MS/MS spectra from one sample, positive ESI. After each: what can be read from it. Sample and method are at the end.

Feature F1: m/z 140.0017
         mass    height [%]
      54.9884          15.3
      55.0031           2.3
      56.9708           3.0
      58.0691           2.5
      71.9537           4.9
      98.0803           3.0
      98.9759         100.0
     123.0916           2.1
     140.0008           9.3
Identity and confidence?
Likely inorganic or metal-containing ion. Estimated probability 0.80. Elutes at 1094 s.

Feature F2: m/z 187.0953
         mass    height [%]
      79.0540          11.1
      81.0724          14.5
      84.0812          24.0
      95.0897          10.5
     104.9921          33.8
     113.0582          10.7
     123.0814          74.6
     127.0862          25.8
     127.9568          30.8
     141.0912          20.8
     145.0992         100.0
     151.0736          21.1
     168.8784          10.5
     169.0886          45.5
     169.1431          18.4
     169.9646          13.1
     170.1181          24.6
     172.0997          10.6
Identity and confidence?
Mass differences fit 2 H2O to 151.0736, CH2O2 to 141.0912. Low-mass fragments fit 141.0912 C8H13O2+, 84.0812 C5H10N+, 79.0540 C6H7+. Often a marker: 84.0812 (lysine or pipecolate immonium); isomers are possible. Elutes at 1095 s.

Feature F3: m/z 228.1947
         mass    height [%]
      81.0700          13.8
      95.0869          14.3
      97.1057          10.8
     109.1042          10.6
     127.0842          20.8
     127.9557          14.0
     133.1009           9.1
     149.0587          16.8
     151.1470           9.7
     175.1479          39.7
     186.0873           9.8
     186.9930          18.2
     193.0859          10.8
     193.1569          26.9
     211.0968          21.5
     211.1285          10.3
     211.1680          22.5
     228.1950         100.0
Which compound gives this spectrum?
The ion is C13H26NO2+. Elutes at 1095 s.

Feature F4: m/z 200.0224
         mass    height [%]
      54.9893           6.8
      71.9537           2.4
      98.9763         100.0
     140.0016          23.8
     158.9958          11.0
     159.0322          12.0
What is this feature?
Reads as calcium adduct ion (CaC6H10NO4+). Estimated probability 0.80. Elutes at 1106 s.

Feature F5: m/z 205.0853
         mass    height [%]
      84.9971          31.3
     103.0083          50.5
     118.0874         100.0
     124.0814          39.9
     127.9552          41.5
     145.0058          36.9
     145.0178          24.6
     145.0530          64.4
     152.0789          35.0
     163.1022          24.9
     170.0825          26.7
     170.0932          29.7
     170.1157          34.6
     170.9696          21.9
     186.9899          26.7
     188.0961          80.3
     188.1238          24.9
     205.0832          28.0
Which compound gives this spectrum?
Tentative composition C12H13O3+. This spectrum alone may not be enough to confirm it. Much of the strong signal is not assigned to this ion. Elutes at 1106 s.

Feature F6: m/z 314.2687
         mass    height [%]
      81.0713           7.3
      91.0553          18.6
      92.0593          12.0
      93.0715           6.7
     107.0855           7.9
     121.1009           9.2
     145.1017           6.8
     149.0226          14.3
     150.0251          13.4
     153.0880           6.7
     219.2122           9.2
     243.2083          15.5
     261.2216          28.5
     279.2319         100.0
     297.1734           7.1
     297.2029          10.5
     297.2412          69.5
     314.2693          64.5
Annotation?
Tentative composition C18H36NO3+. Another ion of the same compound would help confirm this. Estimated probability 0.68. Elutes at 1107 s.
Peaks: m/z 314.2693 precursor; m/z 297.2412 C18H33O3+ (NH3 lost); m/z 279.2319 C18H31O2+ (H2O + NH3 lost); m/z 261.2216 C18H29O+ (2 H2O + NH3 lost); m/z 145.1017 C11H13+ (C7H23NO3 lost); m/z 121.1009 C9H13+ (C9H23NO3 lost); m/z 107.0855 C8H11+

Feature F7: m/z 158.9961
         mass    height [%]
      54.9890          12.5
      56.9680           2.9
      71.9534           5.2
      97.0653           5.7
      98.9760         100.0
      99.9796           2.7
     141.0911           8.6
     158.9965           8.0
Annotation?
Likely inorganic or metal-containing ion. Estimated probability 0.80. Elutes at 1112 s.

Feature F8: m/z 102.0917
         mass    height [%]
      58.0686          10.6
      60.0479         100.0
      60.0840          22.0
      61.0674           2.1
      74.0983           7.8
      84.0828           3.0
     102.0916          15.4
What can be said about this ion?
Tentative composition C5H12NO+. Elutes at 1131 s.

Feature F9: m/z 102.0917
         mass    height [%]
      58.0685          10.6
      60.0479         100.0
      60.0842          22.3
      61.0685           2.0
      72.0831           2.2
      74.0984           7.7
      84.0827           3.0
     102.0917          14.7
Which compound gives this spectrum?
Tentative composition C5H12NO+. Elutes at 1156 s.

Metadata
Source: Homo sapiens
Material: cultured cells
Strain: GSC 8-11
Genotype: scrambled shRNA control
Dataset: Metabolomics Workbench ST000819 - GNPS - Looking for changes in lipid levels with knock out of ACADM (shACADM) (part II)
